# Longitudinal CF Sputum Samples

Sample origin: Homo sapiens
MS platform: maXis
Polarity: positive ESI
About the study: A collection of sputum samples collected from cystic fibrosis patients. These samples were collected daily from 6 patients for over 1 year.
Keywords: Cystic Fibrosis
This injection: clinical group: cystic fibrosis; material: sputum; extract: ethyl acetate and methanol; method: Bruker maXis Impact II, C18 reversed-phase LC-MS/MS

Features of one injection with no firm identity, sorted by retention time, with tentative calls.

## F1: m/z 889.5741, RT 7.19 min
[105.0758,0.08];
[116.0839,0.07];
[119.0901,0.06];
[162.9505,0.06];
[163.1486,0.07] <C12H19+>;
[173.0932,0.06];
[184.0744,0.07];
[266.2604,0.06];
[267.2635,0.08];
[268.2681,0.07];
[283.0197,0.28] <C8H12O9P+>;
[291.2191,0.07];
[334.1544,0.06];
[335.0713,0.06];
[341.3106,0.25];
[429.2257,0.05];
[440.3130,0.05];
[502.3287,0.06];
[518.3539,0.06];
[530.3586,0.06];
[556.3704,0.06];
[568.2719,0.06];
[583.5120,0.07] <C39H67O3+>;
[626.5296,0.09];
[627.5273,0.76];
[628.5385,0.38];
[629.5466,1.00];
[630.5532,0.09];
[631.5702,0.48] <C41H75O4+>;
[632.5729,0.14];
[777.4537,0.07] <C39H70O13P+ (loss of C8H16)>;
[802.2344,0.06];
[822.7866,0.08];
[839.4111,0.06];
[887.5573,0.06];
[887.6050,0.08]
Annotation?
Probably PI 38:3, C47H85O13P, as [M+H]+.

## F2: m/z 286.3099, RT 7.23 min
[97.1074,0.08];
[108.0935,0.06];
[118.0664,0.05];
[118.9238,0.14];
[136.9343,0.17];
[145.1021,0.07];
[153.1303,0.07];
[154.9450,0.07];
[155.0858,0.05];
[172.9597,0.18];
[174.9901,0.11];
[190.9654,0.12];
[192.9597,0.07];
[193.9663,0.06];
[208.9737,0.15];
[226.0113,0.05];
[228.9802,0.06];
[230.9994,0.07];
[247.9889,0.04];
[268.2677,0.06];
[268.2982,1.00] <C18H38N+ (loss of H2O)>;
[269.3077,0.29];
[271.3058,0.04]
What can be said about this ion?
Probably SPB 18:0;O, C18H39NO, as [M+H]+.

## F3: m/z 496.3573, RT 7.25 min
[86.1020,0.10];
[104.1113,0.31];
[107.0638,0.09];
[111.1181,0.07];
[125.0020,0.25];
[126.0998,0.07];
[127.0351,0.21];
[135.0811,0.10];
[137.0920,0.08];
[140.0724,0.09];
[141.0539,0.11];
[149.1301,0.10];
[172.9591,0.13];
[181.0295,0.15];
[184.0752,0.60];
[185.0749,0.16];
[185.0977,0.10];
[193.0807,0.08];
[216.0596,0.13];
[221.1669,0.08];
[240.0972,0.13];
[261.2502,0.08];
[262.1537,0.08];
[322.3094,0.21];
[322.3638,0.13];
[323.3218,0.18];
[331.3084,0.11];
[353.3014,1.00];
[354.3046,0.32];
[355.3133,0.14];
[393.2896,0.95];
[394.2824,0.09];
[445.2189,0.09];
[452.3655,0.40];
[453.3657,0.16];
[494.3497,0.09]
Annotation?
Losses from the precursor: CO2 to 452.3655. Small ions: 111.1181 C8H15+.

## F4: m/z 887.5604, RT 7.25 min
[115.0740,0.07] <C6H11O2+>;
[119.0853,0.07] <C9H11+>;
[123.1421,0.05];
[164.1510,0.07];
[175.1483,0.05] <C13H19+>;
[184.0746,0.12];
[203.1848,0.07];
[215.1731,0.05];
[267.2632,0.05];
[283.0162,0.19] <C15H8O4P+>;
[339.2857,0.19] <C21H39O3+>;
[341.3033,0.15] <C21H41O3+>;
[342.3272,0.09];
[353.2976,0.06];
[426.3185,0.06];
[490.3661,0.06];
[492.3158,0.06];
[568.2416,0.06];
[589.5557,0.07] <C39H73O3+>;
[597.3221,0.06];
[606.5508,0.13];
[607.5485,0.07] <C42H71O2+>;
[624.7098,0.05];
[625.5112,0.16];
[626.5142,0.15];
[627.5302,1.00];
[628.5290,0.41];
[629.5451,0.74];
[630.5604,0.18];
[631.5511,0.07];
[644.5333,0.05];
[686.3322,0.08];
[746.6028,0.06];
[766.0117,0.05];
[775.8071,0.06];
[885.5369,0.10]
Which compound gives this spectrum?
Likely formula C47H83O13P ([M+H]+, ion C47H84O13P+).

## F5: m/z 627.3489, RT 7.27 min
[95.0896,0.06];
[97.1021,0.06] <C7H13+>;
[98.9840,0.09] <H4O4P+>;
[105.0691,0.08] <C8H9+>;
[114.0932,0.07];
[117.0707,0.06] <C9H9+>;
[138.0573,0.07];
[151.1488,0.11] <C11H19+>;
[155.0135,0.20];
[159.1231,0.07];
[187.0576,0.07];
[191.1811,0.06];
[247.2357,0.06];
[261.0398,0.07] <C13H9O6+>;
[267.1935,0.07] <C16H27O3+>;
[268.2667,0.06];
[268.3112,0.07];
[284.2885,0.08];
[286.3073,0.10];
[312.3221,0.06];
[335.0708,0.09];
[335.1100,0.07];
[341.3169,0.06] <C25H41+>;
[342.3785,0.07];
[342.6505,0.08];
[359.0422,0.07];
[367.3184,1.00] <C23H43O3+>;
[368.3315,0.12];
[388.1073,0.06];
[394.0804,0.08];
[455.3437,0.07];
[466.3176,0.06];
[481.3373,0.09] <C24H49O9+ (loss of C5H7O3P)>;
[486.2715,0.10];
[532.5518,0.06];
[625.3200,0.06]
Best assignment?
Tentatively the lipid LPI 20:1 (C29H55O12P, [M+H]+).

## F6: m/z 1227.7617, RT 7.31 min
[138.0535,0.05] <C7H8NO2+>;
[168.0690,0.09];
[204.0861,0.06] <C8H14NO5+>;
[339.2830,0.04];
[341.3096,0.05];
[366.1384,1.00] <C14H24NO10+>;
[367.1423,0.41];
[368.1402,0.12];
[369.7504,0.08];
[394.2377,0.04];
[397.1819,0.04];
[447.2743,0.05];
[520.5045,0.09];
[521.5073,0.10];
[528.1838,0.04];
[529.1796,0.04];
[573.3305,0.04];
[621.5601,0.04];
[672.2436,0.05];
[677.5578,0.04];
[682.5533,0.10];
[690.2313,0.08];
[720.6127,0.04];
[742.5447,0.03];
[746.5602,0.04];
[757.3750,0.04];
[768.5989,0.03];
[792.5772,0.04];
[812.6240,0.04] <C46H86NO10+>;
[831.8914,0.05];
[844.6118,0.03];
[876.1996,0.04];
[1000.6215,0.05] <C45H94NO22+>;
[1017.7809,0.04];
[1099.4031,0.05];
[1193.5741,0.03]
Which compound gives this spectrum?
Ion formula probably C60H111N2O23+.
Chance of each structure for C60H110N2O23 [M+H]+: Gb4Cer d18:1/16:0, CCCCCCCCCCCCCC=CC(O)C(COC1OC(CO)C(OC2OC(CO)C(OC3OC(CO)C(O)C(OC4OC(CO)C(O)C(O)C4NC(C)=O)C3O)C(O)C2O)C(O)C1O)NC(=O)CCCCCCCCCCCCCCC (13%); GA1 d18:1/16:0, CCCCCCCCCCCCCC=CC(O)C(COC1OC(CO)C(OC2OC(CO)C(OC3OC(CO)C(O)C(OC4OC(CO)C(O)C(O)C4O)C3NC(C)=O)C(O)C2O)C(O)C1O)NC(=O)CCCCCCCCCCCCCCC (10%); GA1 d20:1/14:0, CCCCCCCCCCCCCCCC=CC(O)C(COC1OC(CO)C(OC2OC(CO)C(OC3OC(CO)C(O)C(OC4OC(CO)C(O)C(O)C4O)C3NC(C)=O)C(O)C2O)C(O)C1O)NC(=O)CCCCCCCCCCCCC (4%); CCCCCCCCCCCCCC=CC(O)C(COC1OC(CO)C(OC2OC(CO)C(O)C(OC3OC(CO)C(OC4OC(CO)C(O)C(O)C4O)C(O)C3NC(C)=O)C2O)C(O)C1O)NC(=O)CCCCCCCCCCCCCCC (3%); something else (70%)

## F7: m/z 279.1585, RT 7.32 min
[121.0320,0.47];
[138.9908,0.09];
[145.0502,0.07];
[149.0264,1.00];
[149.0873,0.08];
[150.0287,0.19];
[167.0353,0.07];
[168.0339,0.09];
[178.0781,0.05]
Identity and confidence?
Likely formula C16H22O4 ([M+H]+, ion C16H23O4+). Much of the strong signal is not assigned to this ion.

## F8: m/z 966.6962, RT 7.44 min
[104.1123,0.05];
[129.1081,0.05];
[204.1158,0.05];
[214.1562,0.05];
[341.2264,0.06];
[346.2938,0.05] <C19H40NO4+>;
[359.2615,0.10];
[382.2764,0.05];
[410.2444,0.04];
[426.9454,0.04];
[492.1762,0.04];
[495.3472,0.16];
[496.3430,0.05];
[527.2917,0.05];
[546.3445,0.05];
[572.3537,0.04] <C26H55NO10P+>;
[577.5215,0.04] <C37H69O4+>;
[608.4277,0.08] <C31H63NO8P+>;
[609.4329,0.05];
[609.5482,0.04] <C38H73O5+>;
[622.6096,0.05];
[629.5912,0.04];
[644.5364,0.04] <C37H75NO5P+>;
[712.5257,0.05];
[717.2098,0.05];
[746.6113,0.06];
[800.5748,0.06];
[813.5209,0.04];
[835.6017,0.10] <C45H88O11P+ (loss of C6H13NO2)>;
[836.5920,0.09];
[842.0139,0.05];
[845.5778,0.05];
[851.6620,0.05] <C50H91O10+ (loss of CH10NO3P)>;
[865.8839,0.05];
[940.5965,0.06];
[966.6940,1.00] <C51H101NO13P+ precursor>
Identity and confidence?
Ion formula probably C51H101NO13P+. This scan alone may not settle the call.

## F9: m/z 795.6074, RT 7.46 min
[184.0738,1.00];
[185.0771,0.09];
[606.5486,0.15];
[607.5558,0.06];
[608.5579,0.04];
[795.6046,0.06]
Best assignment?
Tentatively the lipid PC O-38:5 (C46H84NO7P, [M+H]+). The selected precursor is its M+1 isotope peak.

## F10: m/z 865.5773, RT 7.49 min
[97.1037,0.09];
[127.1129,0.09] <C8H15O+>;
[131.0482,0.06] <C9H7O+>;
[149.1338,0.12];
[159.1034,0.05];
[167.1419,0.06] <C11H19O+>;
[184.0751,0.21];
[184.1065,0.05];
[185.1271,0.06];
[204.0853,0.05];
[267.2695,0.11] <C18H35O+>;
[282.2968,0.05];
[285.2842,0.05];
[331.1911,0.05] <C20H27O4+>;
[339.2836,0.08];
[422.2364,0.07];
[430.3315,0.06];
[473.1831,0.05];
[484.2772,0.05];
[505.1725,0.08];
[553.2408,0.05] <C24H42O12P+>;
[563.2745,0.08];
[600.2512,0.06];
[601.5172,0.09] <C39H69O4+>;
[603.5323,1.00] <C39H71O4+>;
[604.5342,0.45];
[605.5466,0.90] <C39H73O4+>;
[606.5513,0.34];
[607.5505,0.10];
[609.3314,0.06];
[633.4009,0.05] <C29H62O12P+>;
[651.5270,0.08];
[698.3913,0.05];
[805.0973,0.05];
[808.5188,0.07];
[862.0034,0.05]
Which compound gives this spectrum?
Probably PI 36:1, C45H85O13P, as [M+H]+.

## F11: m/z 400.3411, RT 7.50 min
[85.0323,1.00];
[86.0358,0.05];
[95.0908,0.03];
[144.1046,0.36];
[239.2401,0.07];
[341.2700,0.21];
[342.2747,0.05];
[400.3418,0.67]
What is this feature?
Ion formula probably C23H46NO4+. This scan alone may not settle the call. Much of the strong signal is not assigned to this ion.

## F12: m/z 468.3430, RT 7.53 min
[80.9849,0.04];
[85.1050,0.10];
[98.9880,1.00];
[99.1187,0.05];
[121.1003,0.07] <C9H13+>;
[123.0416,0.06];
[124.0161,0.05] <C2H7NO3P+>;
[125.0032,0.04];
[138.0500,0.04];
[138.9685,0.06];
[142.0277,0.14];
[155.0129,0.21];
[156.0102,0.06];
[173.0219,0.14];
[173.0455,0.07];
[181.1940,0.04] <C13H25+>;
[190.9635,0.04];
[197.2310,0.10];
[211.2488,0.07];
[238.9366,0.04];
[294.3161,0.56] <C20H40N+ (loss of C3H11O6P)>;
[295.3178,0.33];
[297.1506,0.06];
[297.7568,0.07];
[305.2383,0.05];
[312.3219,0.10];
[313.3237,0.05];
[322.0284,0.05];
[323.1402,0.04];
[325.1553,0.03];
[327.3257,0.19] <C21H43O2+ (loss of C2H8NO4P)>;
[392.3014,0.07];
[423.2467,0.05];
[425.3080,0.16];
[430.3195,0.04];
[449.2320,0.04]
What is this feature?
Probably LPE O-18:0, C23H50NO6P, as [M+H]+.

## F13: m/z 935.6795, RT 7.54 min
[104.0600,0.04];
[137.1372,0.03];
[142.0253,0.04];
[185.1043,0.06] <C5H18N2O3P+>;
[230.1190,0.03];
[269.0777,0.03];
[315.1508,0.05];
[366.1422,0.04];
[415.2072,0.04];
[425.3070,0.17];
[425.3562,0.04];
[450.3349,0.19];
[451.3315,0.05];
[466.3263,0.27];
[467.3318,0.14];
[467.3775,0.03];
[468.3420,1.00];
[469.3455,0.31];
[469.7309,0.04];
[470.3500,0.07];
[510.3415,0.04];
[520.1749,0.03];
[532.3760,0.05];
[550.3782,0.03];
[562.8277,0.05];
[567.3058,0.05] <C23H53O11P2+>;
[573.3782,0.04];
[686.3508,0.03];
[687.2693,0.04];
[688.2919,0.04];
[729.5375,0.03];
[729.9332,0.04];
[743.3879,0.04];
[890.9979,0.04];
[907.9596,0.03];
[921.4741,0.04]
Annotation?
Ion formula C46H101N2O12P2+; adduct and structure open. This scan alone may not settle the call.

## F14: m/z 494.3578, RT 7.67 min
[95.1101,0.05];
[97.1061,0.05];
[98.0963,0.04];
[98.9874,0.05];
[104.1094,0.05];
[115.0684,0.05];
[122.1130,0.05];
[124.0176,0.03];
[125.1414,0.04];
[129.0473,0.04];
[155.0105,0.06] <C3H8O5P+>;
[163.1462,0.04];
[184.0730,0.03];
[197.1203,0.04];
[226.2613,0.05];
[236.2303,0.04];
[320.3300,1.00] <C22H42N+ (loss of C3H11O6P)>;
[321.3331,0.21];
[322.3383,0.08];
[336.1955,0.04];
[338.3391,0.13] <C22H44NO+ (loss of C3H9O5P)>;
[338.3805,0.03];
[339.3460,0.08];
[418.3044,0.06] <C22H45NO4P+ (loss of C3H8O2)>
Best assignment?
Probably LPE O-20:1, C25H52NO6P, as [M+H]+. This scan alone may not settle the call.

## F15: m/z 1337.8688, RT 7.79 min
[138.0539,0.07] <C7H8NO2+>;
[139.0696,0.03];
[168.0682,0.05];
[184.0741,0.04];
[204.0951,0.11];
[274.1067,0.03];
[333.1829,0.03];
[361.2702,0.04];
[366.0584,0.03];
[366.1394,1.00] <C14H24NO10+>;
[366.2228,0.04];
[367.1403,0.12];
[368.1403,0.07] <C28H18N+>;
[512.4073,0.04];
[528.1890,0.05];
[529.1934,0.05];
[589.5785,0.04];
[605.5459,0.04];
[630.6124,0.07];
[631.6172,0.05];
[649.6206,0.04];
[658.2403,0.05];
[792.7043,0.04];
[954.7186,0.04] <C54H100NO12+>;
[955.7195,0.04];
[973.7387,0.03]
Best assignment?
Ion formula probably C68H125N2O23+.
Chance of each structure for C68H124N2O23 [M+H]+: GA1 d18:1/24:1, CCCCCCCCC=CCCCCCCCCCCCCCC(=O)NC(COC1OC(CO)C(OC2OC(CO)C(OC3OC(CO)C(O)C(OC4OC(CO)C(O)C(O)C4O)C3NC(C)=O)C(O)C2O)C(O)C1O)C(O)C=CCCCCCCCCCCCCC (13%); Gb4Cer d18:1/24:1, CCCCCCCCC=CCCCCCCCCCCCCCC(=O)NC(COC1OC(CO)C(OC2OC(CO)C(OC3OC(CO)C(O)C(OC4OC(CO)C(O)C(O)C4NC(C)=O)C3O)C(O)C2O)C(O)C1O)C(O)C=CCCCCCCCCCCCCC (9%); GA1 d20:0/22:2, CCCCCC=CCC=CCCCCCCCCCCCC(=O)NC(COC1OC(CO)C(OC2OC(CO)C(OC3OC(CO)C(O)C(OC4OC(CO)C(O)C(O)C4O)C3NC(C)=O)C(O)C2O)C(O)C1O)C(O)CCCCCCCCCCCCCCCCC (6%); GA1 d20:1/22:1, CCCCCCCCC=CCCCCCCCCCCCC(=O)NC(COC1OC(CO)C(OC2OC(CO)C(OC3OC(CO)C(O)C(OC4OC(CO)C(O)C(O)C4O)C3NC(C)=O)C(O)C2O)C(O)C1O)C(O)C=CCCCCCCCCCCCCCCC (3%); something else (69%)

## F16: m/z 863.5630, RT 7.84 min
[120.9701,0.04];
[123.1174,0.05] <C9H15+>;
[135.1187,0.08];
[151.1497,0.04];
[171.0725,0.05];
[184.0763,0.29];
[201.1373,0.03];
[245.2251,0.04] <C18H29+>;
[264.2352,0.05];
[264.2682,0.24];
[267.2643,0.07];
[325.1967,0.04] <C25H25+>;
[341.3285,0.05];
[465.2833,0.04];
[473.2498,0.03];
[502.5030,0.05];
[520.5073,0.06];
[521.5142,0.08];
[524.6441,0.03];
[531.2943,0.04];
[589.4503,0.04];
[601.5220,0.32] <C39H69O4+>;
[602.5239,0.10];
[603.5338,1.00] <C39H71O4+>;
[604.5496,0.26];
[605.5492,0.56] <C39H73O4+>;
[605.7043,0.04];
[606.5489,0.16];
[607.5466,0.04];
[655.3010,0.05];
[725.6501,0.04];
[768.6041,0.05];
[770.5528,0.04];
[844.6562,0.09];
[859.5125,0.03];
[860.5461,0.04]
Which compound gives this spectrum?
Likely formula C45H83O13P ([M+H]+, ion C45H84O13P+).
